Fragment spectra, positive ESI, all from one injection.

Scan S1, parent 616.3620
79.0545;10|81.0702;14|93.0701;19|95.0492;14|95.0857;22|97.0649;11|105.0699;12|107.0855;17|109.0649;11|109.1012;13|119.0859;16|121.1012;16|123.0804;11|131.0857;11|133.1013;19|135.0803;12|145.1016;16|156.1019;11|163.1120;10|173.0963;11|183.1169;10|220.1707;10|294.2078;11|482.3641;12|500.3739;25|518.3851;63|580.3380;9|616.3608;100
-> Mass differences fit H3PO4 to 518.3851. Fragments with one fitting formula: 163.1120 C11H15O+, 156.1019 C8H14NO2+, 135.0803 C9H11O+, 131.0857 C10H11+, 123.0804 C8H11O+, 121.1012 C9H13+, 119.0859 C9H11+, 109.1012 C8H13+, 109.0649 C7H9O+, 107.0855 C8H11+, 105.0699 C8H9+, 97.0649 C6H9O+, 95.0857 C7H11+, 95.0492 C6H7O+, 93.0701 C7H9+, 81.0702 C6H9+, 79.0545 C6H7+. Elutes at 9.9 min.

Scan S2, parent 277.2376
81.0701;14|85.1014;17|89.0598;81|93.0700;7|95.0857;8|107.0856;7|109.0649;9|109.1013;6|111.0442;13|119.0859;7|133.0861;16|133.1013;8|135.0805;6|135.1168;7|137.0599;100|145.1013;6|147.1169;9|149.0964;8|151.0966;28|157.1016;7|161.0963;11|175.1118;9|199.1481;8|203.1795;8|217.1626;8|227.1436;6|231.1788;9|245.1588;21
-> The ion is C15H33O4+. Elutes at 9.9 min.
Peak assignments: 81.0701 C6H9+ | 85.1014 C6H13+ | 93.0700 C7H9+ | 95.0857 C7H11+ | 107.0856 C8H11+ | 109.0649 C7H9O+ | 109.1013 C8H13+ | 119.0859 C9H11+ | 135.1168 C10H15+ | 147.1169 C11H15+ | 151.0966 C6H15O4+

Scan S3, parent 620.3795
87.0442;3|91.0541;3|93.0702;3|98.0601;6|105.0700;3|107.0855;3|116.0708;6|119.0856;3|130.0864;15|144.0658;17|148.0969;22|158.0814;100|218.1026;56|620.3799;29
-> Ranked ion formulas (unconfirmed): C34H54NO9+ (score 0.81, explains 100%). Under C34H54NO9+: peaks explained: 218.1026 C9H16NO5+, 158.0814 C7H12NO3+. Elutes at 9.9 min.

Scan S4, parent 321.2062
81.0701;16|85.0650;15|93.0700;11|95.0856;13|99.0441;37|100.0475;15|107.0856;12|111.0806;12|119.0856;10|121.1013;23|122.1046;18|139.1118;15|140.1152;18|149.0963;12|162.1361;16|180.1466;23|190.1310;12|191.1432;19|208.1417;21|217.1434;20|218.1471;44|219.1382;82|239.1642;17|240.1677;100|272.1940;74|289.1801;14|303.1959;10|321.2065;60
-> Tentative composition C19H29O4+. Elutes at 10.0 min.

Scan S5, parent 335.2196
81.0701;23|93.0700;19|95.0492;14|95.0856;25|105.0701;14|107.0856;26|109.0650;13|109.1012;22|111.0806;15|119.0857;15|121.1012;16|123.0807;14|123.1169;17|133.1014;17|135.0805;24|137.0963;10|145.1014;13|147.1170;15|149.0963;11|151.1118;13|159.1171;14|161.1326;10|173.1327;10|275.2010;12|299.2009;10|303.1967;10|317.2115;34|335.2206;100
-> The ion is C18H32NaO4+. This ion alone may not settle the call. Elutes at 10.0 min.
Peak assignments: 81.0701 C6H9+ | 93.0700 C7H9+ | 95.0492 C6H7O+ | 95.0856 C7H11+ | 105.0701 C8H9+ | 107.0856 C8H11+ | 109.0650 C7H9O+ | 109.1012 C8H13+ | 111.0806 C7H11O+ | 119.0857 C9H11+ | 121.1012 C9H13+ | 123.0807 C8H11O+ | 123.1169 C9H15+ | 135.0805 C9H11O+ | 137.0963 C9H13O+ | 147.1170 C11H15+ | 149.0963 C10H13O+ | 151.1118 C10H15O+ | 159.1171 C12H15+ | 161.1326 C12H17+ | 173.1327 C13H17+ | 275.2010 C18H27O2+ | 335.2206 precursor

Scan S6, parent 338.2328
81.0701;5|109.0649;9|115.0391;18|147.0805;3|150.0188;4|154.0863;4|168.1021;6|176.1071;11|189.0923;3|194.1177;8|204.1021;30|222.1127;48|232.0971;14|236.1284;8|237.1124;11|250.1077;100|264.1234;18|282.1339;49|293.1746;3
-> Tentative composition C19H32NO4+. This scan alone may not settle the call. Some main peaks are unassigned, so the spectrum may be mixed. Elutes at 10.0 min.

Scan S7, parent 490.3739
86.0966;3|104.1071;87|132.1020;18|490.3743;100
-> [M+H]+ of C26H51NO7; probably LDGCC 16:0, CCCCCCCCCCCCCCCC(=O)OCC(O)COC(OCC[N+](C)(C)C)C(=O)[O-] or a near isomer. Elutes at 10.0 min.
Peak assignments: 104.1071 C5H14NO+ | 132.1020 C6H14NO2+ | 490.3743 precursor
Possible structures for C26H51NO7 [M+H]+ (probability): LDGCC 16:0, CCCCCCCCCCCCCCCC(=O)OCC(O)COC(OCC[N+](C)(C)C)C(=O)[O-] (0.84) | none of these (0.16)

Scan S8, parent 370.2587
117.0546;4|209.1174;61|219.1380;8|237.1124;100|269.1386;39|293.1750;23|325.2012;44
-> Tentative composition C20H36NO5+. Elutes at 10.0 min.
Peak assignments: 117.0546 C5H9O3+ | 209.1174 C12H17O3+ | 269.1386 C14H21O5+ | 293.1750 C17H25O4+ | 325.2012 C18H29O5+

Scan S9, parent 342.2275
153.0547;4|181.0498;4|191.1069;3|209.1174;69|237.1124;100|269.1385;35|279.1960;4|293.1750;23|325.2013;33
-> C18H32NO5+; most likely C18H28O5 as [M+NH4]+. No structure assigned. Elutes at 10.0 min.
Peak assignments: 209.1174 C12H17O3+ | 269.1385 C14H21O5+ | 293.1750 C17H25O4+ | 325.2013 C18H29O5+

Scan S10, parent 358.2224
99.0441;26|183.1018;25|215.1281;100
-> C18H32NO6+; most likely C18H28O6 as [M+NH4]+. No structure assigned. This scan alone may not settle the call. Elutes at 10.0 min.
Peak assignments: 99.0441 C5H7O2+ | 183.1018 C10H15O3+ | 215.1281 C11H19O4+

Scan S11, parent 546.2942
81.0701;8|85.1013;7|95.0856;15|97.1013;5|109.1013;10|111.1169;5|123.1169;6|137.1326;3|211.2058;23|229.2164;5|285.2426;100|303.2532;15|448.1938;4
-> A weak lead: SQMG 14:0, C23H44O11S, [M+NH4]+. Elutes at 10.0 min.
Peak assignments: 81.0701 C6H9+ | 85.1013 C6H13+ | 95.0856 C7H11+ | 97.1013 C7H13+ | 109.1013 C8H13+ | 111.1169 C8H15+ | 123.1169 C9H15+ | 211.2058 C14H27O+ | 229.2164 C14H29O2+ | 285.2426 C17H33O3+ | 303.2532 C17H35O4+

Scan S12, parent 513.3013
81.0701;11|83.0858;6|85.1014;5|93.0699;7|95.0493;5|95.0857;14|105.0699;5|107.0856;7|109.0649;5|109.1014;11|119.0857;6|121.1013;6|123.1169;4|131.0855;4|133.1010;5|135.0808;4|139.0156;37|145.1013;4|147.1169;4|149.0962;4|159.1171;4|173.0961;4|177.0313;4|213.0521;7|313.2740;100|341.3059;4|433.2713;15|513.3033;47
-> Fragments with one fitting formula: 121.1013 C9H13+, 119.0857 C9H11+, 109.1014 C8H13+, 109.0649 C7H9O+, 107.0856 C8H11+, 95.0857 C7H11+, 95.0493 C6H7O+, 93.0699 C7H9+, 83.0858 C6H11+, 81.0701 C6H9+. Ranked ion formulas (unconfirmed): C29H46NaO4S+ (score 0.10, explains 100%). Elutes at 10.1 min.

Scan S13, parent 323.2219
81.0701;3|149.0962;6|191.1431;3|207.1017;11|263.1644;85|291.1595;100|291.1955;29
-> Tentative composition C19H31O4+. Elutes at 10.1 min.
Peak assignments: 149.0962 C10H13O+ | 207.1017 C12H15O3+ | 263.1644 C16H23O3+ | 291.1955 C18H27O3+

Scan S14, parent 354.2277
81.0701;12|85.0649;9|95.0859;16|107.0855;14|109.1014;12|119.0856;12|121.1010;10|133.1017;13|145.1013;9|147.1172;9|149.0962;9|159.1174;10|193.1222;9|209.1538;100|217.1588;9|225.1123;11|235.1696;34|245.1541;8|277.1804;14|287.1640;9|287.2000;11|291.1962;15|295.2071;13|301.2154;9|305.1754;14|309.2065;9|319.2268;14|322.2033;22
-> Tentative composition C19H32NO5+. Elutes at 10.1 min.
Peak assignments: 81.0701 C6H9+ | 85.0649 C5H9O+ | 95.0859 C7H11+ | 107.0855 C8H11+ | 109.1014 C8H13+ | 119.0856 C9H11+ | 121.1010 C9H13+ | 147.1172 C11H15+ | 149.0962 C10H13O+ | 159.1174 C12H15+ | 193.1222 C12H17O2+ | 209.1538 C13H21O2+ | 217.1588 C15H21O+ | 225.1123 C12H17O4+ | 235.1696 C15H23O2+ | 245.1541 C16H21O2+ | 277.1804 C17H25O3+ | 287.1640 C18H23O3+ | 291.1962 C18H27O3+ | 305.1754 C18H25O4+ | 309.2065 C18H29O4+

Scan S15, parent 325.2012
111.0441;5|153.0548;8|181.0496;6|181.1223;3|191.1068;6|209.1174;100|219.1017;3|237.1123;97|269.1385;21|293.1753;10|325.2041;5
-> C18H29O5+; most likely C18H28O5 as [M+H]+. No structure assigned. Elutes at 10.1 min.
Peak assignments: 111.0441 C6H7O2+ | 153.0548 C8H9O3+ | 181.0496 C9H9O4+ | 191.1068 C12H15O2+ | 209.1174 C12H17O3+ | 237.1123 C13H17O4+ | 269.1385 C14H21O5+ | 293.1753 C17H25O4+ | 325.2041 precursor

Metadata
Source given for the study: Ocean Environmental Samples
Acquired on: Q Exactive
Sample: method: Q Exactive LC-MS
Data set: 220420 PlumesBlooms EnvMetabOrbi
MassIVE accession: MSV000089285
